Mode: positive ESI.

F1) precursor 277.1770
1) 57.070|2 (C4H9+)
2) 67.054|2 (C5H7+)
3) 69.070|3 (C5H9+)
4) 69.974|2
5) 81.070|4 (C6H9+)
6) 83.086|4 (C6H11+)
7) 93.070|4 (C7H9+)
8) 95.086|6 (C7H11+)
9) 105.070|5 (C8H9+)
10) 107.086|6 (C8H11+)
11) 109.101|6 (C8H13+)
12) 119.086|3 (C9H11+)
13) 121.102|6 (C9H13+)
14) 123.081|4 (C8H11O+)
15) 123.117|3 (C9H15+)
16) 133.101|4 (C10H13+)
17) 135.117|4 (C10H15+)
18) 145.102|3 (C11H13+)
19) 147.117|5 (C11H15+)
20) 149.133|4 (C11H17+)
21) 161.097|2
22) 161.133|4 (C12H17+)
23) 175.148|2 (C13H19+)
24) 189.073|3
25) 199.148|2 (C15H19+ loss of H7NaO3)
26) 203.089|3
27) 217.105|2
28) 231.175|2
29) 235.170|7 (C15H23O2+ loss of H3NaO)
30) 241.195|3
31) 245.153|3
32) 249.055|5
33) 259.168|6 (C15H24NaO2+ loss of H2O)
34) 259.207|4
35) 263.164|31
36) 277.178|100 (C15H26NaO3+ precursor)
Assignment: Tentative composition C15H26NaO3+. A better scan would help confirm this. RT 19.1 min.

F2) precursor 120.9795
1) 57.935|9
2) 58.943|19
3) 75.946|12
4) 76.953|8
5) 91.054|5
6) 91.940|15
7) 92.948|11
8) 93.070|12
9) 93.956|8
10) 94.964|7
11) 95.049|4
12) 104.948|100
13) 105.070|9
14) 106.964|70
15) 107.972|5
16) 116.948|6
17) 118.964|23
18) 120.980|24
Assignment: Likely inorganic or metal-containing ion. RT 19.1 min.

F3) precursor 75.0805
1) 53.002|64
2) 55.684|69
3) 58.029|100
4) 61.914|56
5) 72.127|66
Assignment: Likely formula C4H10O ([M+H]+, ion C4H11O+). RT 19.1 min.

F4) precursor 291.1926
1) 66.935|3
2) 69.070|5 (C5H9+)
3) 71.085|3 (C5H11+)
4) 81.070|4 (C6H9+)
5) 93.070|5 (C7H9+)
6) 95.086|8 (C7H11+)
7) 97.101|4 (C7H13+)
8) 107.086|5 (C8H11+)
9) 109.101|10 (C8H13+)
10) 111.117|4 (C8H15+)
11) 119.085|4 (C9H11+)
12) 121.101|5 (C9H13+)
13) 133.065|63 (C9H9O+)
14) 135.081|5 (C9H11O+)
15) 135.117|6 (C10H15+)
16) 145.101|4 (C11H13+)
17) 149.096|4 (C10H13O+)
18) 149.133|5 (C11H17+)
19) 159.117|4 (C12H15+)
20) 161.096|5
21) 161.133|3 (C12H17+)
22) 163.149|5 (C12H19+)
23) 174.913|3
24) 175.148|4 (C13H19+)
25) 188.220|3
26) 199.149|4 (C15H19+ loss of CH9NaO3)
27) 233.289|3
28) 245.191|7
29) 249.185|10 (C16H25O2+ loss of H3NaO)
30) 259.131|5
31) 259.168|15 (C15H24NaO2+ loss of CH4O)
32) 273.149|5
33) 273.183|58 (C16H26NaO2+ loss of H2O)
34) 273.221|6
35) 273.260|4
36) 291.194|100 (C16H28NaO3+ precursor)
Assignment: Tentative composition C16H28NaO3+. RT 19.1 min.

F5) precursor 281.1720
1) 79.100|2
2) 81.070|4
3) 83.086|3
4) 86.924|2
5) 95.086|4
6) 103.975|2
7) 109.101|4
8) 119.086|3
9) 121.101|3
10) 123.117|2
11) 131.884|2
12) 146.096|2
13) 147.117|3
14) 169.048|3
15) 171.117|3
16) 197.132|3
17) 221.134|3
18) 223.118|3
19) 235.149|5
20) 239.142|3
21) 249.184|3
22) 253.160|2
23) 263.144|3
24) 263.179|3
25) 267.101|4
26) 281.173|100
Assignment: Tentative composition C14H26NaO4+. This ion alone may not settle the call. RT 19.1 min.

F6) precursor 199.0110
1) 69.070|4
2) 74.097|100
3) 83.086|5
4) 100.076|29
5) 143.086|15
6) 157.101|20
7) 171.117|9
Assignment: Likely nickel adduct ion: NiC4H13O5+. A better scan would help confirm this. RT 19.1 min.

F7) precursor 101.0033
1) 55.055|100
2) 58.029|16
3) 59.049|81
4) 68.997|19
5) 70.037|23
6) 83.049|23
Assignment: Composition C2H6NaOS+; not identified further. This ion alone may not settle the call. RT 19.1 min.

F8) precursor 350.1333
1) 243.117|7 (C11H19N2O2S+)
2) 256.125|1 (C15H15FN3+ loss of C2H6O2S)
3) 270.140|17 (C16H17FN3+ loss of CH4O2S)
4) 271.148|25 (C16H18FN3+•)
5) 272.156|7 (C16H19FN3+ loss of CH2O2S)
6) 350.134|100 (C17H21FN3O2S+ precursor)
Assignment: Likely formula C17H20FN3O2S ([M+H]+, ion C17H21FN3O2S+). RT 19.1 min.
Structure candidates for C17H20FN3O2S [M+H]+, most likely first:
C=Cc1c(-c2ccc(F)cc2)nc(N(C)S(C)(=O)=O)nc1C(C)C (0.27)
none of these (0.73)

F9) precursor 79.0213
1) 61.011|22 (C2H5S+ loss of H2O)
2) 62.019|5
3) 63.998|62
4) 79.021|100 (C2H7OS+ precursor)
Assignment: C2H6OS, seen as [M+H]+; assigned to Dimethyl sulfoxide, C[S+](C)[O-]. RT 19.2 min.
Structure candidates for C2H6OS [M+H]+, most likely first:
Dimethyl sulfoxide, C[S+](C)[O-] (0.90)
none of these (0.10)

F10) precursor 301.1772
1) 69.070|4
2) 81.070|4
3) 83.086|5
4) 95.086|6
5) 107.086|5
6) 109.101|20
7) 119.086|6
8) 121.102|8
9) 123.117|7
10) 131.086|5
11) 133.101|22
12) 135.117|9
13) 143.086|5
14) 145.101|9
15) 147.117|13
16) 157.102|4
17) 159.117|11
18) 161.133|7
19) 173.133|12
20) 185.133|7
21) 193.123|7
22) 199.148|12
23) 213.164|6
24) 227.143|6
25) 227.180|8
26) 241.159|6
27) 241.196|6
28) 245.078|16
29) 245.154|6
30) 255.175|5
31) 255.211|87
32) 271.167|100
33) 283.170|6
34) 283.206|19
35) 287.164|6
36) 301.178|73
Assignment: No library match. No formula scored well. Losses from the precursor: CH2O to 271.167. Small ions: 173.133 C13H17+, 161.133 C12H17+, 159.117 C12H15+, 147.117 C11H15+, 145.101 C11H13+, 135.117 C10H15+, 133.101 C10H13+, 131.086 C10H11+, 123.117 C9H15+, 121.102 C9H13+, 119.086 C9H11+, 109.101 C8H13+, 107.086 C8H11+, 95.086 C7H11+. RT 19.2 min.

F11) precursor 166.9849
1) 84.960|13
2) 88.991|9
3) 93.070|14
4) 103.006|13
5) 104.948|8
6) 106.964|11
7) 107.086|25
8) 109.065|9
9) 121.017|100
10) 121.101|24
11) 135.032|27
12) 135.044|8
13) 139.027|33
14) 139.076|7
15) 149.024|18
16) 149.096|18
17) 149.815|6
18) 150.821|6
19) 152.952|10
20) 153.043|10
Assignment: Likely inorganic or metal-containing ion. A better scan would help confirm this. RT 19.2 min.

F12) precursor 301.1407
1) 81.070|4 (C6H9+)
2) 93.070|4 (C7H9+)
3) 95.086|9 (C7H11+)
4) 107.086|5 (C8H11+)
5) 109.101|24 (C8H13+)
6) 119.086|4 (C9H11+)
7) 121.101|6 (C9H13+)
8) 123.117|18 (C9H15+)
9) 131.086|6 (C10H11+)
10) 133.101|17 (C10H13+)
11) 135.117|7 (C10H15+)
12) 143.086|4 (C11H11+)
13) 145.102|7 (C11H13+)
14) 147.117|15 (C11H15+)
15) 157.101|4 (C12H13+)
16) 159.117|10 (C12H15+)
17) 161.133|8 (C12H17+)
18) 171.117|5 (C13H15+)
19) 173.133|13 (C13H17+)
20) 185.133|5 (C14H17+)
21) 193.123|10 (C12H17O2+)
22) 199.148|15 (C15H19+)
23) 201.164|3
24) 205.123|3 (C13H17O2+ loss of C3H5NaO2)
25) 213.164|6
26) 217.123|7 (C14H17O2+ loss of C2H5NaO2)
27) 227.180|4
28) 245.078|3 (C12H14NaO4+ loss of C4H8)
29) 245.154|7
30) 255.175|5
31) 255.211|79
32) 271.167|45
33) 283.169|5
34) 283.206|15
35) 287.164|3
36) 301.141|100 (C16H22NaO4+ precursor)
Assignment: Likely formula C16H22O4 ([M+Na]+, ion C16H22NaO4+). RT 19.2 min.

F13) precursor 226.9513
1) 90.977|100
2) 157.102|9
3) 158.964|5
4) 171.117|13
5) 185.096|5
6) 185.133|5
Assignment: Likely salt cluster ion: C3HO4F3Na3+. RT 19.2 min.

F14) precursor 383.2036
1) 62.982|1
2) 81.070|1 (C6H9+)
3) 95.085|1 (C7H11+)
4) 109.101|1 (C8H13+)
5) 207.063|2 (C9H12NaO4+)
6) 209.181|1
7) 225.073|1 (C9H14NaO5+)
8) 253.068|1 (C10H14NaO6+)
9) 267.121|11 (C12H20NaO5+)
10) 281.136|6 (C13H22NaO5+)
11) 327.121|1
12) 327.142|21 (C14H24NaO7+ loss of C4H8)
13) 365.246|1
14) 383.203|100 (C18H32NaO7+ precursor)
Assignment: Likely Tributyl citrate, CCCCOC(=O)CC(O)(CC(=O)OCCCC)C(=O)OCCCC (C18H32O7, [M+Na]+). Likely class: Carboxylic acids and derivatives. RT 19.2 min.
Structure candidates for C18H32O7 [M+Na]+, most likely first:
Tributyl citrate, CCCCOC(=O)CC(O)(CC(=O)OCCCC)C(=O)OCCCC (0.86)
tris(2-methylpropyl) 2-hydroxypropane-1,2,3-tricarboxylate, CC(C)COC(=O)CC(O)(CC(=O)OCC(C)C)C(=O)OCC(C)C (0.06)
none of these (0.08)

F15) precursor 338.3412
1) 55.054|19 (C4H7+)
2) 57.070|61 (C4H9+)
3) 69.070|58 (C5H9+)
4) 71.086|42 (C5H11+)
5) 81.070|50 (C6H9+)
6) 83.086|100 (C6H11+)
7) 85.101|33 (C6H13+)
8) 86.060|16 (C4H8NO+)
9) 93.070|11 (C7H9+)
10) 95.086|47 (C7H11+)
11) 97.065|17 (C6H9O+)
12) 97.101|88 (C7H13+)
13) 100.076|28 (C5H10NO+)
14) 107.086|26 (C8H11+)
15) 109.101|37 (C8H13+)
16) 111.080|26 (C7H11O+)
17) 111.117|48 (C8H15+)
18) 114.092|39 (C6H12NO+)
19) 121.102|27 (C9H13+)
20) 123.117|29 (C9H15+)
21) 125.096|22 (C8H13O+)
22) 125.133|16 (C9H17+)
23) 128.107|21 (C7H14NO+)
24) 135.117|37 (C10H15+)
25) 139.112|19 (C9H15O+)
26) 142.123|21 (C8H16NO+)
27) 149.133|32 (C11H17+)
28) 156.138|8 (C9H18NO+)
29) 163.148|19 (C12H19+)
30) 167.144|8 (C11H19O+)
31) 170.154|9 (C10H20NO+)
32) 191.179|9
33) 256.263|14 (C16H34NO+ loss of C6H10)
34) 303.305|32 (C22H39+ loss of H2O + NH3)
35) 321.315|21 (C22H41O+ loss of NH3)
36) 338.342|65 (C22H44NO+ precursor)
Assignment: Likely formula C22H43NO ([M+H]+, ion C22H44NO+). RT 19.2 min.

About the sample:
Acquired on: Q Exactive HF
Setting: river, Luxembourg monitoring
Extract: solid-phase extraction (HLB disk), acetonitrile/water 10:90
Material: river surface water
Method: LC-HRMS Q Exactive HF, positive mode
Title: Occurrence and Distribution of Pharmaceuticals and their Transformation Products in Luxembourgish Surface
